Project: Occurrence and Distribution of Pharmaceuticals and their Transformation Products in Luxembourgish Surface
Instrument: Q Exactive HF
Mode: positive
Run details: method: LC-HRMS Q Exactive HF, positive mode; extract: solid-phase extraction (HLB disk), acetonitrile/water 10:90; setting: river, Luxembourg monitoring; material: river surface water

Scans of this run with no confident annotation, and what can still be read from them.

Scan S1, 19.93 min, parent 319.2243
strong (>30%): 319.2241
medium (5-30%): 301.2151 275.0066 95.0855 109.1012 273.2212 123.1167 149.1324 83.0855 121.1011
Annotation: Ion formula probably C18H32NaO3+. A better scan would help confirm this. Estimated probability 0.73.
Peaks: 319.2241 C18H32NaO3+ precursor | 301.2151 C18H30NaO2+ loss of H2O | 149.1324 C11H17+ | 123.1167 C9H15+ | 121.1011 C9H13+ | 109.1012 C8H13+ | 95.0855 C7H11+ | 83.0855 C6H11+

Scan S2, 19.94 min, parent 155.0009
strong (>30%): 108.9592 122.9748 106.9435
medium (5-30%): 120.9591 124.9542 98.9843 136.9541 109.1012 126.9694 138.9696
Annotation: Mass differences fit C2H4 to 126.9694, CH4O to 122.9748, C2H6O to 108.9592.

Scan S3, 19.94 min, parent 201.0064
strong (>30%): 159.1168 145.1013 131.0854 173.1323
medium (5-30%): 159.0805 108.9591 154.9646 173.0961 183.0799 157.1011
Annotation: Mass differences fit C2H6O to 154.9646.

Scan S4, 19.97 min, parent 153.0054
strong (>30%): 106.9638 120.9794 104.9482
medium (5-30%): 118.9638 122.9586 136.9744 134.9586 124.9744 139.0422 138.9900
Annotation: Reads as inorganic or metal-containing ion. Estimated probability 0.80.

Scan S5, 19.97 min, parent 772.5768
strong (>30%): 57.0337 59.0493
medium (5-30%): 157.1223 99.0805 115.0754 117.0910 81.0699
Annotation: Likely formula C39H78O13 ([M+NH4]+, ion C39H82NO13+). Estimated probability 0.82.
Possible structures for C39H78O13 [M+NH4]+ (probability): C=CCOCC(C)OCC(C)OCC(C)OCC(C)OCC(C)OCC(C)OCC(C)OCC(C)OCC(C)OCC(C)OCC(C)OCC(C)O (in silico), p=13% | C=CCOC(C)COC(C)COC(C)COC(C)COC(C)COC(C)COC(C)COC(C)COC(C)COC(C)COC(C)COC(C)CO (in silico), p=6% | other, p=81%
Peaks: 157.1223 C9H17O2+ | 117.0910 C6H13O2+ | 115.0754 C6H11O2+ | 99.0805 C6H11O+ | 81.0699 C6H9+ | 59.0493 C3H7O+ | 57.0337 C3H5O+

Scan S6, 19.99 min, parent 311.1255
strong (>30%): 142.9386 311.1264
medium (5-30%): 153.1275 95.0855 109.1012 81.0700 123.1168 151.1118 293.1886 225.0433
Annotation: Ion formula probably C14H19N2O6+. This spectrum alone may not be enough to confirm it.

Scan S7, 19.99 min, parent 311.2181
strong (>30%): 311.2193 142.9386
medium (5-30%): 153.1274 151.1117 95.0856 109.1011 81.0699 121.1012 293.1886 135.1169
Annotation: Ion formula probably C16H32NaO4+. This spectrum alone may not be enough to confirm it.

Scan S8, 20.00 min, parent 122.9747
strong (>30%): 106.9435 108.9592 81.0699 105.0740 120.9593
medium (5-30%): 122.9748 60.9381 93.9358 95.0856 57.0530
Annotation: Reads as inorganic or metal-containing ion. Estimated probability 0.80.

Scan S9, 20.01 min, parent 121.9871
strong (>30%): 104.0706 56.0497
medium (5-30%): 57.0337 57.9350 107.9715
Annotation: Reads as inorganic or metal-containing ion. A better scan would help confirm this. Estimated probability 0.75.

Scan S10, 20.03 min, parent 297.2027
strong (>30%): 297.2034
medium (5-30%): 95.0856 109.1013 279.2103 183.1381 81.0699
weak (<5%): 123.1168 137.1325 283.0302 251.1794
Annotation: Low-mass fragments fit 95.0856 C7H11+, 81.0699 C6H9+.

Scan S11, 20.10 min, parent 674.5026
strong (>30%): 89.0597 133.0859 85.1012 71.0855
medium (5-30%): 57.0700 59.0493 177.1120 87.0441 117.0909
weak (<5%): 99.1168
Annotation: Tentatively CCCCCCCCCCCOCCOCCOCCOCCOCCOCCOCCOCCOCCOCCOCCO or a related isomer (C33H68O12, [M+NH4]+). Likely class: Organooxygen compounds. Estimated probability 0.65.
Possible structures for C33H68O12 [M+NH4]+ (probability): CCCCCCCCCCCOCCOCCOCCOCCOCCOCCOCCOCCOCCOCCOCCO, p=65% | other, p=35%
Peaks: 177.1120 C8H17O4+ | 133.0859 C6H13O3+ | 117.0909 C6H13O2+ | 99.1168 C7H15+ | 89.0597 C4H9O2+ | 87.0441 C4H7O2+ | 85.1012 C6H13+ | 71.0855 C5H11+ | 59.0493 C3H7O+ | 57.0700 C4H9+

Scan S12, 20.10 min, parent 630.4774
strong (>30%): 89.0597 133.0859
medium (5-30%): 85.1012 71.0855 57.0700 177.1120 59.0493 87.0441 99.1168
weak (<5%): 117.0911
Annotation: Tentatively CCCCCCCCCCCOCCOCCOCCOCCOCCOCCOCCOCCOCCOCCO or a related isomer (C31H64O11, [M+NH4]+). Likely class: Organooxygen compounds. Estimated probability 0.61.
Possible structures for C31H64O11 [M+NH4]+ (probability): CCCCCCCCCCCOCCOCCOCCOCCOCCOCCOCCOCCOCCOCCO, p=61% | other, p=39%
Peaks: 177.1120 C8H17O4+ | 133.0859 C6H13O3+ | 117.0911 C6H13O2+ | 99.1168 C7H15+ | 89.0597 C4H9O2+ | 87.0441 C4H7O2+ | 85.1012 C6H13+ | 71.0855 C5H11+ | 59.0493 C3H7O+ | 57.0700 C4H9+

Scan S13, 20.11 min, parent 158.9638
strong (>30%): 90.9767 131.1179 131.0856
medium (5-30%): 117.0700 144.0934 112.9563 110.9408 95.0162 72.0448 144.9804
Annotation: Reads as inorganic or metal-containing ion. Estimated probability 0.80.

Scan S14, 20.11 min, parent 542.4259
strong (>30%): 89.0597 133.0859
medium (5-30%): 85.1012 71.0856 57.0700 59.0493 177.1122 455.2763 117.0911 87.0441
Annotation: Tentatively CCCCCCCCCCCOCCOCCOCCOCCOCCOCCOCCOCCO or a related isomer (C27H56O9, [M+NH4]+). Likely class: Organooxygen compounds. Estimated probability 0.59.
Possible structures for C27H56O9 [M+NH4]+ (probability): CCCCCCCCCCCOCCOCCOCCOCCOCCOCCOCCOCCO, p=59% | other, p=41%
Peaks: 177.1122 C8H17O4+ | 133.0859 C6H13O3+ | 117.0911 C6H13O2+ | 89.0597 C4H9O2+ | 87.0441 C4H7O2+ | 85.1012 C6H13+ | 71.0856 C5H11+ | 59.0493 C3H7O+ | 57.0700 C4H9+

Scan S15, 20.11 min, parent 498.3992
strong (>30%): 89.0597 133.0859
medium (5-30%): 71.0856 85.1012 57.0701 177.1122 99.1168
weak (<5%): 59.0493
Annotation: Tentatively CCCCCCCCCCCOCCOCCOCCOCCOCCOCCOCCO or a related isomer (C25H52O8, [M+NH4]+). Likely class: Organooxygen compounds. Estimated probability 0.52.
Possible structures for C25H52O8 [M+NH4]+ (probability): CCCCCCCCCCOCC(C)OCCOCCOCCOCCOCCOCCO, p=30% | CCCCCCCCCCCOCCOCCOCCOCCOCCOCCOCCO, p=12% | other, p=58%
Peaks: 177.1122 C8H17O4+ | 133.0859 C6H13O3+ | 99.1168 C7H15+ | 89.0597 C4H9O2+ | 85.1012 C6H13+ | 71.0856 C5H11+ | 59.0493 C3H7O+ | 57.0701 C4H9+

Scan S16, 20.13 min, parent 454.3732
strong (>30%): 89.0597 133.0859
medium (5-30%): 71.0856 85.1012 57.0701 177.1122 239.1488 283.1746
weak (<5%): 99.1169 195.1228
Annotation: Tentatively CCCCCCCCCCCOCCOCCOCCOCCOCCOCCO or a related isomer (C23H48O7, [M+NH4]+). Estimated probability 0.67.
Possible structures for C23H48O7 [M+NH4]+ (probability): CCCCCCCCCCCOCCOCCOCCOCCOCCOCCO, p=67% | other, p=33%
Peaks: 283.1746 C12H27O7+ | 239.1488 C10H23O6+ | 195.1228 C8H19O5+ | 177.1122 C8H17O4+ | 133.0859 C6H13O3+ | 99.1169 C7H15+ | 89.0597 C4H9O2+ | 85.1012 C6H13+ | 71.0856 C5H11+ | 57.0701 C4H9+

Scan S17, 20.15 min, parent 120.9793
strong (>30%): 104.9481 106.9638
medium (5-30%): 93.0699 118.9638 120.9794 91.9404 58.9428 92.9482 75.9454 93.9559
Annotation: Reads as inorganic or metal-containing ion. Estimated probability 0.80.

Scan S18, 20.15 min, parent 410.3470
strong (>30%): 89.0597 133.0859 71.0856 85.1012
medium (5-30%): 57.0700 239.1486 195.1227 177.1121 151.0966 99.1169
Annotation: Tentatively 2-[2-[2-[2-(2-undecoxyethoxy)ethoxy]ethoxy]ethoxy]ethanol, CCCCCCCCCCCOCCOCCOCCOCCOCCO or a related isomer (C21H44O6, [M+NH4]+). Likely class: Organooxygen compounds. Estimated probability 0.56.
Possible structures for C21H44O6 [M+NH4]+ (probability): 2-[2-[2-[2-(2-undecoxyethoxy)ethoxy]ethoxy]ethoxy]ethanol, CCCCCCCCCCCOCCOCCOCCOCCOCCO, p=56% | CC(C)CCCCCCCCOCCOCCOCCOCCOCCO, p=6% | CCCCCCCC(C)CCOCCOCCOCCOCCOCCO, p=5% | CCC(C)CCCCCCCOCCOCCOCCOCCOCCO, p=5% | other, p=28%
Peaks: 239.1486 C10H23O6+ | 195.1227 C8H19O5+ | 151.0966 C6H15O4+ | 99.1169 C7H15+ | 85.1012 C6H13+ | 71.0856 C5H11+ | 57.0700 C4H9+

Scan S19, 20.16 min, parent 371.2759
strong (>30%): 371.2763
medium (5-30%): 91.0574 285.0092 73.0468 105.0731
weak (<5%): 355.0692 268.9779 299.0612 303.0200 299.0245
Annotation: Composition C19H40NaO5+; not identified further. Another ion of the same compound would help confirm this.

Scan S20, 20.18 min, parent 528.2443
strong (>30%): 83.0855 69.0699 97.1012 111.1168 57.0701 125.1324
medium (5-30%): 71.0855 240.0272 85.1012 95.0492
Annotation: Ion formula probably C26H42NO6S2+. Estimated probability 0.51.
Peaks: 240.0272 C11H12O2S2+• | 125.1324 C9H17+ | 111.1168 C8H15+ | 97.1012 C7H13+ | 95.0492 C6H7O+ | 85.1012 C6H13+ | 83.0855 C6H11+ | 71.0855 C5H11+ | 69.0699 C5H9+ | 57.0701 C4H9+

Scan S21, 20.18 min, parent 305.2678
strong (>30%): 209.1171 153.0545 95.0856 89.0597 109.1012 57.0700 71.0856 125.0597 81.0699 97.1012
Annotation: Ion formula probably C17H37O4+. Estimated probability 0.63.
Possible structures for C17H36O4 [M+H]+ (probability): 2,2-bis(hydroxymethyl)pentadecane-1,3-diol, CCCCCCCCCCCCC(O)C(CO)(CO)CO, p=14% | 1-O-(2R-hydroxy-tetradecyl)-glycerol, CCCCCCCCCCCCC(O)COCC(O)CO, p=8% | 2-[2-(2-undecoxyethoxy)ethoxy]ethanol, CCCCCCCCCCCOCCOCCOCCO, p=5% | other, p=73%
Peaks: 109.1012 C8H13+ | 97.1012 C7H13+ | 95.0856 C7H11+ | 81.0699 C6H9+ | 71.0856 C5H11+ | 57.0700 C4H9+

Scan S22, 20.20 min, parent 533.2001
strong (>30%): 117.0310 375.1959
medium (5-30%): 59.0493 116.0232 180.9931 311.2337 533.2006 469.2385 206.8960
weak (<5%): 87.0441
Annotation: Likely formula C26H38O6S2 ([M+Na]+, ion C26H38NaO6S2+). Estimated probability 0.81.
Possible structures for C26H38O6S2 [M+Na]+ (probability): CCCCCCCCCCCCCC(S(=O)(=O)Oc1ccccc1)S(=O)(=O)Oc1ccccc1 (in silico), p=14% | other, p=86%
Peaks: 533.2006 C26H38NaO6S2+ precursor | 469.2385 C26H38NaO4S+ loss of O2S | 311.2337 C20H32NaO+ | 180.9931 C6H6NaO3S+ | 117.0310 C6H6NaO+ | 116.0232 C6H5NaO+• | 87.0441 C4H7O2+ | 59.0493 C3H7O+

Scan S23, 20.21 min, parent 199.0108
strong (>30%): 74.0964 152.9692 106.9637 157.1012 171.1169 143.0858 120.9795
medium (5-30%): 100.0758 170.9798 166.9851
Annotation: Likely nickel adduct ion: NiC4H13O5+. Estimated probability 0.73.

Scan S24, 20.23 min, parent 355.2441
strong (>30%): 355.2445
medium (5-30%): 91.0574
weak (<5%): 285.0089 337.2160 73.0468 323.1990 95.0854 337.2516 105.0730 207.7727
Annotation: Low-mass fragments fit 95.0854 C7H11+.

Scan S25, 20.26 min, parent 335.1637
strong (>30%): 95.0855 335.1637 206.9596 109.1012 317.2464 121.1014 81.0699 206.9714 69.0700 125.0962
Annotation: Low-mass fragments fit 125.0962 C8H13O+, 121.1014 C9H13+, 109.1012 C8H13+, 95.0855 C7H11+, 81.0699 C6H9+, 69.0700 C5H9+.

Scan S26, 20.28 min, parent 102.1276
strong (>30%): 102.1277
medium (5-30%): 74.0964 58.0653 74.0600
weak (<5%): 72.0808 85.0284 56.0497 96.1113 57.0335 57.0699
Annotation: Tentatively Triethylamine, CCN(CC)CC (C6H15N, [M+H]+). Likely class: Organonitrogen compounds. Estimated probability 0.55.
Possible structures for C6H15N [M+H]+ (probability): Triethylamine, CCN(CC)CC, p=55% | other, p=45%
Peaks: 102.1277 C6H16N+ precursor | 74.0964 C4H12N+ loss of C2H4 | 72.0808 C4H10N+ loss of C2H6 | 58.0653 C3H8N+ loss of C3H8 | 57.0699 C4H9+ loss of C2H7N

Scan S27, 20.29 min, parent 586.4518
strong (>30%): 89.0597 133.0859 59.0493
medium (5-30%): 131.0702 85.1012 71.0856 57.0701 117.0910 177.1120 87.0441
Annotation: Tentatively CCCCCCCCCCCOCCOCCOCCOCCOCCOCCOCCOCCOCCO or a related isomer (C29H60O10, [M+NH4]+). Likely class: Organooxygen compounds. Estimated probability 0.52.
Possible structures for C29H60O10 [M+NH4]+ (probability): CCCCCCCCCCCOCCOCCOCCOCCOCCOCCOCCOCCOCCO, p=26% | other, p=74%
Peaks: 177.1120 C8H17O4+ | 133.0859 C6H13O3+ | 131.0702 C6H11O3+ | 117.0910 C6H13O2+ | 89.0597 C4H9O2+ | 87.0441 C4H7O2+ | 85.1012 C6H13+ | 71.0856 C5H11+ | 59.0493 C3H7O+ | 57.0701 C4H9+

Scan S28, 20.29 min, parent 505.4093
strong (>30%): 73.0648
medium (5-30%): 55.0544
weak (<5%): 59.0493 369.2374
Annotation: Tentative formulas, best first: C28H57O7+ (71% of fragment height). Top candidate: [M+H]+ of C28H56O7. If C28H57O7+: main product ions: 73.0648 C4H9O+, 59.0493 C3H7O+, 55.0544 C4H7+.

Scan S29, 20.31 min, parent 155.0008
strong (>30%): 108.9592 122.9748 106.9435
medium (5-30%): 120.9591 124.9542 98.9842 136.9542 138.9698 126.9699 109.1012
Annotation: Mass differences fit CH4O to 122.9748, C2H6O to 108.9592.

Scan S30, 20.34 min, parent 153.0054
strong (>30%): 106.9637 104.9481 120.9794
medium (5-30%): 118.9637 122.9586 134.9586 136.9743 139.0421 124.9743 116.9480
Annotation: Reads as inorganic or metal-containing ion. Estimated probability 0.80.

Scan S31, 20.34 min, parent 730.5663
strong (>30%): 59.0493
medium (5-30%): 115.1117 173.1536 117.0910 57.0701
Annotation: Likely formula C37H76O12 ([M+NH4]+, ion C37H80NO12+). Likely class: Organooxygen compounds. Estimated probability 0.88.
Possible structures for C37H76O12 [M+NH4]+ (probability): CCCCOCC(C)OCC(C)OCC(C)OCC(C)OCC(C)OCC(C)OCC(C)OCC(C)OCC(C)OCC(C)OCC(C)O, p=35% | CCCCOC(C)COC(C)COC(C)COC(C)COC(C)COC(C)COC(C)COC(C)COC(C)COC(C)COC(C)CO, p=20% | CCCCOCCCOCCCOCCCOCCCOCCCOCCCOCCCOCCCOCCCOCCCOCCCO, p=3% | other, p=42%
Peaks: 173.1536 C10H21O2+ | 117.0910 C6H13O2+ | 115.1117 C7H15O+ | 59.0493 C3H7O+ | 57.0701 C4H9+

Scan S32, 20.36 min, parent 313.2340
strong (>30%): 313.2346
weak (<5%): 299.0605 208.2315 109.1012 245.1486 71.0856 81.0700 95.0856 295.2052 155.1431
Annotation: Low-mass fragments fit 109.1012 C8H13+, 95.0856 C7H11+, 81.0700 C6H9+, 71.0856 C5H11+.

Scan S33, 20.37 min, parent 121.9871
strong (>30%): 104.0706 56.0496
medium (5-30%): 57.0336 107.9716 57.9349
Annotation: Reads as inorganic or metal-containing ion. A better scan would help confirm this. Estimated probability 0.76.

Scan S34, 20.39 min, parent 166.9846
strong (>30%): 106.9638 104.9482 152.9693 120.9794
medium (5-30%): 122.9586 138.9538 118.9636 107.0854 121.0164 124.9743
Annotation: Reads as inorganic or metal-containing ion. Estimated probability 0.80.
